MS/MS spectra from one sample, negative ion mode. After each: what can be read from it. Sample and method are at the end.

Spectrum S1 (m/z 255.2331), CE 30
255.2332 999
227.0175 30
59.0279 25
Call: Ion formula C16H31O2-; adduct and structure open. This scan alone may not settle the call. The spectrum may be mixed. Elutes at 6.5 min.

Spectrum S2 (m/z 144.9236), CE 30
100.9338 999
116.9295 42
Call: Reads as inorganic or metal-containing ion. Elutes at 6.4 min.

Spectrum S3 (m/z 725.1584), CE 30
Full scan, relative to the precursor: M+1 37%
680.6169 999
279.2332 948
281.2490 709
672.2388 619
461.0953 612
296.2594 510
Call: Tentative composition C31H33O20-. This scan alone may not settle the call. Elutes at 6.5 min.

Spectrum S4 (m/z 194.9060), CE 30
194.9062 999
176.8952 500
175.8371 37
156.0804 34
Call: Reads as inorganic or metal-containing ion. This scan alone may not settle the call. Elutes at 6.4 min.

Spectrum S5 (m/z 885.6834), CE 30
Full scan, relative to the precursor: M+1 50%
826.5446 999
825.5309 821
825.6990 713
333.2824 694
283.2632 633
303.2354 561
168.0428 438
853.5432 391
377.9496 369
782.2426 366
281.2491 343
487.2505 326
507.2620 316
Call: Tentative composition C54H93O9-. Elutes at 6.4 min.

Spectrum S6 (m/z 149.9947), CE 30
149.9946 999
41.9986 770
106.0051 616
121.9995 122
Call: Losses from the precursor: CO to 121.9995, CO2 to 106.0051. Ion C5N3O3-, likely [M-H]- of C5HN3O3; structure open. Elutes at 6.4 min.

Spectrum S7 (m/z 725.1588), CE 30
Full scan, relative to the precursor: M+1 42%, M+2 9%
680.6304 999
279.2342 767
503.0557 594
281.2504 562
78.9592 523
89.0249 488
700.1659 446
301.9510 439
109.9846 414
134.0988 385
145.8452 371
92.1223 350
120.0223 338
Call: Tentative composition C31H33O20-. This scan alone may not settle the call. Some main peaks are unassigned, so the spectrum may be mixed. Elutes at 6.4 min.

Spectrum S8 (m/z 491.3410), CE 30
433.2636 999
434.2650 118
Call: Formula candidates: C30H43N4O2- (score 0.10, explains 63%). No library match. The spectrum may be mixed. Elutes at 6.4 min.

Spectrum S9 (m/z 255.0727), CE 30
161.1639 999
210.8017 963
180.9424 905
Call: Tentative composition C8H15O9-. The spectrum may be mixed. Elutes at 6.4 min.

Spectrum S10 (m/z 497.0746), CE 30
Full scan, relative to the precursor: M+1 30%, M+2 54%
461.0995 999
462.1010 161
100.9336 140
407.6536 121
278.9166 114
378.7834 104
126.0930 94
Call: Losses from the precursor: HCl to 461.0995. No confident formula. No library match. Elutes at 6.4 min.

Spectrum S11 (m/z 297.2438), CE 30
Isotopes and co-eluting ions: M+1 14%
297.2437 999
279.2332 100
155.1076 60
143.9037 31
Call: Losses from the precursor: H2O to 279.2332. [M-H]- of C18H34O3; a weak lead is FA 18:1+1O, CCCCCCCCC1OC1CCCCCCCC(=O)O or something close to it. Elutes at 6.5 min.

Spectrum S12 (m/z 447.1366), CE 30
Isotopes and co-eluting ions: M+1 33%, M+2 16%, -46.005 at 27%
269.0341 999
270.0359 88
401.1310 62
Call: Formula candidates: C25H20FN2O5- (score 0.38, explains 88%). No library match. Elutes at 6.4 min.

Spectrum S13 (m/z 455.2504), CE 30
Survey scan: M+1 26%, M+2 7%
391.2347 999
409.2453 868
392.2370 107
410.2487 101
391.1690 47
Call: Losses from the precursor: CH2O2 to 409.2453, CH2O2 + H2O to 391.2347. No confident formula. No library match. Elutes at 6.4 min.

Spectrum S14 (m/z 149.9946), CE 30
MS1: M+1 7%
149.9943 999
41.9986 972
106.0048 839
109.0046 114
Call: Losses from the precursor: CO2 to 106.0048. Ion C5N3O3-, likely [M-H]- of C5HN3O3; structure open. Elutes at 6.5 min.

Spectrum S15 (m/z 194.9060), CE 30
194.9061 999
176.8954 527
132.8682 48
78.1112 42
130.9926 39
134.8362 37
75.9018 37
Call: Reads as inorganic or metal-containing ion. Elutes at 6.4 min.

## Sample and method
Instrument: Thermo Orbitrap Exploris 120
Study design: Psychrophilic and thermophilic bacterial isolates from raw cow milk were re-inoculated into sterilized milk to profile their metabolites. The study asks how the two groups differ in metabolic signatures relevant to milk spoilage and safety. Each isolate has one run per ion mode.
Sample: group: thermophile; material: sterilized milk culture; method: negative ion mode; strain: isolate ER1; treatment: thermophilic isolate inoculated, 55 C for 48 hours
Data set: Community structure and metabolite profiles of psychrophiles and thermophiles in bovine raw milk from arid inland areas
